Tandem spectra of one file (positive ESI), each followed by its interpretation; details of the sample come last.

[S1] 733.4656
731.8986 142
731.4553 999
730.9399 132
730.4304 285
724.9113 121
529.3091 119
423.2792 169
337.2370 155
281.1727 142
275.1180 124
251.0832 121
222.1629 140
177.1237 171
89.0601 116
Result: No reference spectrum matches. No confident formula. Low-mass fragments fit 89.0601 C4H9O2+. Observed at 318 s.

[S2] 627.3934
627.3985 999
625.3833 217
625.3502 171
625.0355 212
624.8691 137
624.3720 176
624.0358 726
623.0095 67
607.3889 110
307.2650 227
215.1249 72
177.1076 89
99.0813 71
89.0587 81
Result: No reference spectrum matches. No confident formula. Low-mass fragments fit 89.0587 C4H9O2+. Observed at 349 s.

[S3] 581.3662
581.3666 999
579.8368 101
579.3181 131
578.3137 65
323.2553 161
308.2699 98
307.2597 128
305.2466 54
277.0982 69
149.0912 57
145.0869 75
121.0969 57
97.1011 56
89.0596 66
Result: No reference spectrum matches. No confident formula. Low-mass fragments fit 149.0912 C5H13N2O3+, 121.0969 C4H13N2O2+, 97.1011 C7H13+, 89.0596 C4H9O2+. Possible markers: 89.0596 (polyethylene glycol unit). Observed at 359 s.

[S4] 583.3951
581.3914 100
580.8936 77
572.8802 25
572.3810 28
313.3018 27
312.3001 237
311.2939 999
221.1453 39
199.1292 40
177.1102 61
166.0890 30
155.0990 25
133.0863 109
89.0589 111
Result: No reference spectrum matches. No confident formula. Low-mass fragments fit 133.0863 C6H13O3+, 89.0589 C4H9O2+. Observed at 462 s.

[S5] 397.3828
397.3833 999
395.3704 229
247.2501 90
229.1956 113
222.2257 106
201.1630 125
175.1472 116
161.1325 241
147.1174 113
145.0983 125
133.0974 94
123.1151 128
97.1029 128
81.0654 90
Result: Ion formula C29H49+; adduct and structure open. Observed at 490 s.

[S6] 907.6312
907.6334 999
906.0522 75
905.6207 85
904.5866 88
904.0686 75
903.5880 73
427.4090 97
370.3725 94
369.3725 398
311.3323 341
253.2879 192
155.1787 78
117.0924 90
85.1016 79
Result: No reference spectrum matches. No confident formula. Low-mass fragments fit 155.1787 C11H23+, 85.1016 C6H13+. Observed at 501 s.

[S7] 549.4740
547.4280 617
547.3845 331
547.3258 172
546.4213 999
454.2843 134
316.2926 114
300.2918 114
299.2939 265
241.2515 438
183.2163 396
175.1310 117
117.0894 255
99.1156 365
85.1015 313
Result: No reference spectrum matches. No confident formula. Low-mass fragments fit 85.1015 C6H13+. Observed at 509 s.

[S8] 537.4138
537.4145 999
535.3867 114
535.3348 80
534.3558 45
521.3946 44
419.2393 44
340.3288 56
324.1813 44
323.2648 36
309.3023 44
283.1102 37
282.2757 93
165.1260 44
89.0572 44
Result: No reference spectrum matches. No confident formula. Observed at 514 s.

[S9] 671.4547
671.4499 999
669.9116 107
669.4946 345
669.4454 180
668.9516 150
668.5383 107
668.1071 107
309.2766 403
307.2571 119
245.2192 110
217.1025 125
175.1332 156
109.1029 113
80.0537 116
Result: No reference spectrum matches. No confident formula. Observed at 538 s.

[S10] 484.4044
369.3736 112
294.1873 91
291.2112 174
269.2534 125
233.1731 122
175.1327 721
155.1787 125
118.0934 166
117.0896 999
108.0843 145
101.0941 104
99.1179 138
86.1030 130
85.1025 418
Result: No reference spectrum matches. No confident formula. Low-mass fragments fit 155.1787 C11H23+. Observed at 563 s.

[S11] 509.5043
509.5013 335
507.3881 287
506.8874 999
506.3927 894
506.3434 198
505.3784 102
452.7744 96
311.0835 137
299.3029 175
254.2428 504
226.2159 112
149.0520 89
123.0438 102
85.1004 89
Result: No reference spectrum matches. No confident formula. Low-mass fragments fit 85.1004 C6H13+. Observed at 574 s.

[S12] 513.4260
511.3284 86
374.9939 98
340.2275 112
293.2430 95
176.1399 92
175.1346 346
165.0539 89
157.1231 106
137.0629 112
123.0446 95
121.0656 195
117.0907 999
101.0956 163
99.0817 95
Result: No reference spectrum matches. Ranked ion formulas (unconfirmed): C29H57N2O5+ 0.19. Low-mass fragments fit 123.0446 C7H7O2+. Observed at 590 s.

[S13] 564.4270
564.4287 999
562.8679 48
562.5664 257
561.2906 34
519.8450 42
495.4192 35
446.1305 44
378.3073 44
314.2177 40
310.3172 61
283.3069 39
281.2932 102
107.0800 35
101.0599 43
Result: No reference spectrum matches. No confident formula. Low-mass fragments fit 101.0599 C5H9O2+. Observed at 611 s.

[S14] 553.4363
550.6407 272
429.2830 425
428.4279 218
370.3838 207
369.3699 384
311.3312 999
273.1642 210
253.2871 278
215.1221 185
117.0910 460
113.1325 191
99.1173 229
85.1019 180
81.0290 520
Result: Best ion formula, uncertain: C35H57N2O3+. Observed at 628 s.
Chance of each structure for C35H53NO3 [M+NH4]+: Vitamin E Nicotinate, Cc1c(C)c2c(c(C)c1OC(=O)c1cccnc1)CCC(C)(CCCC(C)CCCC(C)CCCC(C)C)O2 21%; not listed 79%
